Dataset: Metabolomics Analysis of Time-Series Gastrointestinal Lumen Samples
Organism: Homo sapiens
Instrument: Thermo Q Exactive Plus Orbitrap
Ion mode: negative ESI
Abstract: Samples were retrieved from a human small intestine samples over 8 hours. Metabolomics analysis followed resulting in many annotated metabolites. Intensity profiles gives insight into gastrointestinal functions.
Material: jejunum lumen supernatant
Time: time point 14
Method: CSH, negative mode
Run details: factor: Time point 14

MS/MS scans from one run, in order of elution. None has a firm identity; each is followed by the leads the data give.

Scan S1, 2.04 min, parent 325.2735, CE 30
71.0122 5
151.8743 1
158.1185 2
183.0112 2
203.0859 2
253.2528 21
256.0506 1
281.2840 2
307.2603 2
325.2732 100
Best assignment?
The ion is C20H37O3-. A better scan would help confirm this.
Peak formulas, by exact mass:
253.2528 C17H33O- (loss of C3H4O2)
281.2840 C19H37O- (loss of CO2)
307.2603 C20H35O2- (loss of H2O)
325.2732 C20H37O3- (precursor)

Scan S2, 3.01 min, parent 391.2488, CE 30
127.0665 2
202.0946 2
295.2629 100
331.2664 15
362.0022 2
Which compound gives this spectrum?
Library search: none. Formula candidates: C23H35O5- 0.24. The spectrum may be mixed.

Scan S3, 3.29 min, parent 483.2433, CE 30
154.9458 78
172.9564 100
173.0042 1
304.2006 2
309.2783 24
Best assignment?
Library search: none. Formula candidates: C22H43O7S2- 0.13.

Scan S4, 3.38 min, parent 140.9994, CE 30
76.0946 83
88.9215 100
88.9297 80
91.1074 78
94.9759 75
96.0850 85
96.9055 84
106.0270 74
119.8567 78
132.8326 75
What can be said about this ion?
Reads as inorganic or metal-containing ion. The spectrum may be mixed.

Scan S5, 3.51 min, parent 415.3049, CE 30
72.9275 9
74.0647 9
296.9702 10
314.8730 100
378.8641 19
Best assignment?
Tentative composition C23H43O6-. Much of the strong signal is not assigned to this ion.

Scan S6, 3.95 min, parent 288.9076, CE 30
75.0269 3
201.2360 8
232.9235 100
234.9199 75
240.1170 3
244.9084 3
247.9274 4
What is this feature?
Reads as inorganic or metal-containing ion.

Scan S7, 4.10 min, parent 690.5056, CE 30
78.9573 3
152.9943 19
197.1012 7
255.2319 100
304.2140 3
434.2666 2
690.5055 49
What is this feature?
C37H73NO8P-; most likely C37H74NO8P as [M-H]-. No structure assigned. Likely class: Glycerophospholipids.
Peak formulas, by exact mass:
152.9943 C3H6O5P-
255.2319 C16H31O2-
690.5055 C37H73NO8P- (precursor)
Candidates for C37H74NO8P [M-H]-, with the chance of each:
LNAPE 16:0/N-16:0, CCCCCCCCCCCCCCCC(=O)NCCOP(=O)(O)OCC(O)COC(=O)CCCCCCCCCCCCCCC, p=22%
CCCCCCCCCCCCCCCC(=O)OCC(COC(=O)CCCCCCCCCCCCCCC)OP(=O)(O)OCCN, p=6%
not listed, p=72%

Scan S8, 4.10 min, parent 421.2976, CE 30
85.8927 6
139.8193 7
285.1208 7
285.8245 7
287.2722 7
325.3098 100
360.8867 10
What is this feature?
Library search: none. Formula candidates: C22H45O5S- 0.36.

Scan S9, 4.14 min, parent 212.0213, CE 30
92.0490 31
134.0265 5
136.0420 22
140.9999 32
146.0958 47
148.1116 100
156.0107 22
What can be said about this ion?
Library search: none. No formula scored well. The spectrum may be mixed.

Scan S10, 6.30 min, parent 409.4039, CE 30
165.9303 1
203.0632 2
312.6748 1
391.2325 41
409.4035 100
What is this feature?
Tentative composition C27H53O2-.

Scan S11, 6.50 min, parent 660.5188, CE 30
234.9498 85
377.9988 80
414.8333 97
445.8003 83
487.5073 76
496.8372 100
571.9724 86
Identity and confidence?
Reads as inorganic or metal-containing ion.

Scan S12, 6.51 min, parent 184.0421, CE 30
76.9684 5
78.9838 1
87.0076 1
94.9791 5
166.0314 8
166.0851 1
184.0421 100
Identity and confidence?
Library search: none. No formula scored well. Mass differences fit H2O to 166.0314.

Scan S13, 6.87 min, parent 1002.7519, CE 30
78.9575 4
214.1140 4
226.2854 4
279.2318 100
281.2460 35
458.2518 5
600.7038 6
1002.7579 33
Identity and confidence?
C59H105NO9P-; most likely C59H106NO9P as [M-H]-. No structure assigned.
Peak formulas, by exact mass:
78.9575 O3P-
279.2318 C18H31O2-
281.2460 C18H33O2-
Candidates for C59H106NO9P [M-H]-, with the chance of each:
CCCCCC=CCC=CCC=CCCCCC(=O)NCCOP(=O)(O)OCC(COC(=O)CCCCCCCC=CCC=CCCCCC)OC(=O)CCCCCCCCCCCCCCCCC, p=11%
CCC=CCC=CCC=CCCCCCCCC(=O)NCCOP(=O)(O)OCC(COC(=O)CCCCCCCC=CCC=CCCCCC)OC(=O)CCCCCCCCCCCCCCCCC, p=4%
CCCCCC=CCC=CCCCCCCCC(=O)NCCOP(=O)(O)OCC(COC(=O)CCCCCCCC=CCC=CCCCCC)OC(=O)CCCCCCCCCC=CCCCCCC, p=4%
CCCCCC=CCC=CCCCCCCCC(=O)NCCOP(=O)(O)OCC(COC(=O)CCCCCCCC=CCC=CCCCCC)OC(=O)CCCCCCCC=CCCCCCCCC, p=4%
not listed, p=77%

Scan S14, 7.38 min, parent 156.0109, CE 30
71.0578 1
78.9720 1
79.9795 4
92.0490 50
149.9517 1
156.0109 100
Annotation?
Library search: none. Formula candidates: C6H6NO2S- 0.62. Top candidate: [M-H]- of C6H7NO2S.

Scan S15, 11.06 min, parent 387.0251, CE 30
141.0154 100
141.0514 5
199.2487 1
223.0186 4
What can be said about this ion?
Probably not a sample metabolite as such: salt cluster ion, C10H15O10Na4-.

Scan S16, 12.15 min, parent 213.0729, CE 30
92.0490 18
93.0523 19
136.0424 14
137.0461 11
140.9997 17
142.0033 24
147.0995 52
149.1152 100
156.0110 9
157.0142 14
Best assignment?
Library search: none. No formula scored well. The spectrum may be mixed.

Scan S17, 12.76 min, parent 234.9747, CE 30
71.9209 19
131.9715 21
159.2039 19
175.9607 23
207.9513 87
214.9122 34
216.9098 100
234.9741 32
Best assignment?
Reads as inorganic or metal-containing ion.
